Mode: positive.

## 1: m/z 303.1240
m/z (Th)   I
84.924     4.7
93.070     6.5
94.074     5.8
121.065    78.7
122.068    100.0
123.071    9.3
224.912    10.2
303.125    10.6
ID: Fragments with one fitting formula: 121.065 C8H9O+, 93.070 C7H9+. It comes off at 84 s.

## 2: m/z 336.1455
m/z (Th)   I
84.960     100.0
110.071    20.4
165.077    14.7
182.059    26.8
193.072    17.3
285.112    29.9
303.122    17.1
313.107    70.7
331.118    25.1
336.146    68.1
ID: Fragments with one fitting formula: 110.071 C5H8N3+. Commonly read as 110.071 (histidine immonium), though other structures fit. It comes off at 130 s.

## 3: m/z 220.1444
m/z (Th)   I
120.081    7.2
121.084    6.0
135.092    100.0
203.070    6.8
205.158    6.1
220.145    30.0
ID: Ion C12H18N3O+, likely [M+H]+ of C12H17N3O; structure open. It comes off at 136 s.
Fragment ions: m/z 120.081 C8H10N+ | m/z 135.092 C8H11N2+ (loss of C4H7NO) | m/z 220.145 precursor

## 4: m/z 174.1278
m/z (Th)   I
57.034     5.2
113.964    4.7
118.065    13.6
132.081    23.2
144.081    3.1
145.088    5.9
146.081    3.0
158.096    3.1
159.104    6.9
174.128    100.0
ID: Likely 2,2,4-Trimethyl-1,2-dihydroquinoline, CC1=CC(C)(C)Nc2ccccc21 (C12H15N, [M+H]+). It comes off at 138 s.
Ranked candidates for C12H15N [M+H]+: 2,2,4-Trimethyl-1,2-dihydroquinoline, CC1=CC(C)(C)Nc2ccccc21: 0.75 | something else: 0.25
Fragment ions: m/z 118.065 C8H8N+ (loss of C4H8) | m/z 132.081 C9H10N+ (loss of C3H6) | m/z 144.081 C10H10N+ (loss of C2H6) | m/z 145.088 C10H11N+• | m/z 158.096 C11H12N+ (loss of CH4) | m/z 159.104 C11H13N+• | m/z 174.128 precursor

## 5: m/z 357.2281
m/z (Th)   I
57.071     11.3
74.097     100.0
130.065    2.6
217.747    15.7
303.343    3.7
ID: Formula candidates: C20H29N4O2+, score 0.24. Fragments with one fitting formula: 74.097 C4H12N+. It comes off at 167 s.

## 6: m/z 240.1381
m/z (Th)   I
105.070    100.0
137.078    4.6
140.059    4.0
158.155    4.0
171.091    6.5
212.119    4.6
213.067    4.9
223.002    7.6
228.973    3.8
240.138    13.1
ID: Composition C16H18NO+; not identified further. A better scan would help confirm this. It comes off at 182 s.
Fragment ions: m/z 105.070 C8H9+ | m/z 240.138 precursor

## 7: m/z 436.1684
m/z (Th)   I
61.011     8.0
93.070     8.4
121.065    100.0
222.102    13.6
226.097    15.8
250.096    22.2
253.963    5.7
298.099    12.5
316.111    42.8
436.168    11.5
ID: Fragments with one fitting formula: 121.065 C8H9O+, 93.070 C7H9+. It comes off at 185 s.

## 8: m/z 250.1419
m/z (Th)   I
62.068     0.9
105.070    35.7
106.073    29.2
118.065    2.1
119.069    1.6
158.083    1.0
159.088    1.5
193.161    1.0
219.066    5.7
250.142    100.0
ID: Composition C17H17N2+; not identified further. The selected precursor is its M+1 isotope peak. It comes off at 204 s.

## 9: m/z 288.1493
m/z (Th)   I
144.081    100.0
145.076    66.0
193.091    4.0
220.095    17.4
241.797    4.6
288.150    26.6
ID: Ion C19H18N3+, likely [M+H]+ of C19H17N3; structure open. It comes off at 211 s.
Ranked candidates for C19H17N3 [M+H]+: C1=CN2CCc3c([nH]c4ccccc34)C2Cc2ccncc21: 0.06 | N#Cc1ccccc1CN1CCc2c([nH]c3ccccc23)C1: 0.04 | 1-(1H-indol-3-yl)-2,3,4,9-tetrahydro-1H-pyrido[3,4-b]indole, c1ccc2c(C3NCCc4c3[nH]c3ccccc43)c[nH]c2c1: 0.03 | something else: 0.87
Fragment ions: m/z 144.081 C10H10N+ | m/z 145.076 C9H9N2+ | m/z 288.150 precursor

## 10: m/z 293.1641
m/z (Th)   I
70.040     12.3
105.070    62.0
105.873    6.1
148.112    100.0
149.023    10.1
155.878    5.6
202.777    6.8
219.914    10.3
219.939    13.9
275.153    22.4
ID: Formula candidates: C19H21N2O+, score 0.76. The first would be C19H20N2O as [M+H]+. Under C19H21N2O+: fragments: 148.112 C10H14N+, 105.070 C8H9+. Precursor loses H2O to 275.153. It comes off at 216 s.

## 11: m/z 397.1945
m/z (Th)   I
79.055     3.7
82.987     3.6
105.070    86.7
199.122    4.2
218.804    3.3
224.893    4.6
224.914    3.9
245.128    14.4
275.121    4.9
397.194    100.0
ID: Ion formula probably C23H29N2O2S+. It comes off at 228 s.
Fragment ions: m/z 79.055 C6H7+ | m/z 105.070 C8H9+ | m/z 245.128 C14H17N2O2+ | m/z 275.121 C15H19N2OS+ | m/z 397.194 precursor

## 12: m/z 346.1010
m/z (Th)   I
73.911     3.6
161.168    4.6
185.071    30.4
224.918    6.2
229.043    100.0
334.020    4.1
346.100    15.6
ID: Ion formula probably C20H16N3OS+. It comes off at 233 s.
Ranked candidates for C20H15N3OS [M+H]+: O=C(c1ccn2c1C(c1cccnc1)SC2)c1c[nH]c2ccccc12: 0.13 | something else: 0.87
Fragment ions: m/z 185.071 C11H9N2O+ | m/z 229.043 C12H9N2OS+ | m/z 346.100 precursor

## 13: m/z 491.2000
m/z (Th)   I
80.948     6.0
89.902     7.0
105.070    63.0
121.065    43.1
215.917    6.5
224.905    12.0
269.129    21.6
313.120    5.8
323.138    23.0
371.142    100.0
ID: Formula candidates: C28H31N2O4S+, score 0.58. The first would be C28H30N2O4S as [M+H]+. Under C28H31N2O4S+: fragments: 371.142 C20H23N2O3S+, 323.138 C19H19N2O3+, 313.120 C17H17N2O4+, 269.129 C16H17N2O2+, 121.065 C8H9O+, 105.070 C8H9+. It comes off at 236 s.

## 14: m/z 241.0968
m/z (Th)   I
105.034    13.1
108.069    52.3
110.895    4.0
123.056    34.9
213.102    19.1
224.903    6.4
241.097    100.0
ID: Ion C14H13N2O2+, likely [M+H]+ of C14H12N2O2; structure open. It comes off at 291 s.
Ranked candidates for C14H12N2O2 [M+H]+: 1-(3,4-diaminophenyl)-2-phenylethane-1,2-dione, Nc1ccc(C(=O)C(=O)c2ccccc2)cc1N: 0.41 | 1-(3,5-diaminophenyl)-2-phenylethane-1,2-dione, Nc1cc(N)cc(C(=O)C(=O)c2ccccc2)c1: 0.12 | something else: 0.47
Fragment ions: m/z 105.034 C7H5O+ | m/z 108.069 C6H8N2+• | m/z 123.056 C6H7N2O+ | m/z 213.102 C13H13N2O+ (loss of CO) | m/z 241.097 precursor

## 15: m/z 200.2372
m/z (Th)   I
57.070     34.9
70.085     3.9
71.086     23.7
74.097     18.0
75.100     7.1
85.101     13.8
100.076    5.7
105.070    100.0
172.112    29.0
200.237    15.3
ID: Composition C13H30N+; not identified further. It comes off at 304 s.

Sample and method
Sample origin: Escherichia coli
Mass spectrometer: Q Exactive HF
Study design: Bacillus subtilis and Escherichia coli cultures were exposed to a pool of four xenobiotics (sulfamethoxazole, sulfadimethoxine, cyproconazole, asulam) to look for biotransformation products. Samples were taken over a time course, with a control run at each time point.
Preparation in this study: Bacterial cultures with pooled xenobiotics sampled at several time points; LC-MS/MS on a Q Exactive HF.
Sample: time: time point 8; method: Q Exactive HF
Dataset: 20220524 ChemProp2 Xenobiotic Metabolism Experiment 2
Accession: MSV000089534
